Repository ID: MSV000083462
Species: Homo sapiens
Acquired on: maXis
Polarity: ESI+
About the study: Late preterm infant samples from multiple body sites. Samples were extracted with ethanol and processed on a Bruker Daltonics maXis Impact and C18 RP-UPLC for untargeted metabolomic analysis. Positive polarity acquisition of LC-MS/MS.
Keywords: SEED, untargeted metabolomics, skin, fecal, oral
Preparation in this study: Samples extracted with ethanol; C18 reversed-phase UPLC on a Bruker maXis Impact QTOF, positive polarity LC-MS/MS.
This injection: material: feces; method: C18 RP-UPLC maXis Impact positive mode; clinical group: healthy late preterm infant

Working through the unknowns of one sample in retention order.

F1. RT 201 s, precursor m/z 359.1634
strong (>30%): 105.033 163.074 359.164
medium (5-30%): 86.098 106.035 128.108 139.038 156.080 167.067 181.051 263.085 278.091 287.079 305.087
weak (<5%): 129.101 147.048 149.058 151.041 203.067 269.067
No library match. No confident formula. Small ions: 156.080 C11H10N+, 128.108 C7H14NO+, 86.098 C5H12N+.

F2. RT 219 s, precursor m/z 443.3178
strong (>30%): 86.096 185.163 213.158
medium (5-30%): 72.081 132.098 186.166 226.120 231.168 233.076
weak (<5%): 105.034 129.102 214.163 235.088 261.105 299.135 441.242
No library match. No confident formula. Small ions: 86.096 C5H12N+, 72.081 C4H10N+. Often a marker: 86.096 (leucine or isoleucine immonium); isomers are possible.

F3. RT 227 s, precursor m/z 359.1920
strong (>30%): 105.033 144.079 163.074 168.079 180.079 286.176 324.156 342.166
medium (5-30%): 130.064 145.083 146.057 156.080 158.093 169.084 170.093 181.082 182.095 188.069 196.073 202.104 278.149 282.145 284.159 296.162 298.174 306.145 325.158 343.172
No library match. Candidate ion formulas, none certain: C15H27N4O6+ 0.64. The first would be C15H26N4O6 as [M+H]+. Under C15H27N4O6+: fragment formulas: 342.166 C15H24N3O6+, 324.156 C15H22N3O5+, 286.176 C13H24N3O4+, 282.145 C13H20N3O4+. Mass differences fit NH3 to 342.166, H2O + NH3 to 324.156.
